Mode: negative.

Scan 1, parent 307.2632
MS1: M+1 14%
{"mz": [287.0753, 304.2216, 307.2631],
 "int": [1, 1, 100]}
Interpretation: Tentative composition C20H35O2-. This scan alone may not settle the call. Eluted at 166 s. Energy setting: 30.

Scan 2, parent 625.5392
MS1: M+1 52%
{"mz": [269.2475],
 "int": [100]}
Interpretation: Tentative composition C38H73O6-. This scan alone may not settle the call. Eluted at 169 s. Energy setting: 30.
Peak assignments: 269.2475: C17H33O2-

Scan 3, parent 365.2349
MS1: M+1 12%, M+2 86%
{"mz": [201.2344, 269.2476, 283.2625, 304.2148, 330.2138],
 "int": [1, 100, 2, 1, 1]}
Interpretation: Candidate ion formulas, none certain: C18H37O5S- (78% of fragment height). The first would be C18H38O5S as [M-H]-. Eluted at 171 s. Energy setting: 30.

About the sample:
Instrument: Thermo Q Exactive Plus Orbitrap
Method: CSH, negative mode
Run type: pooled QC
This injection: material: Jejunum
Project: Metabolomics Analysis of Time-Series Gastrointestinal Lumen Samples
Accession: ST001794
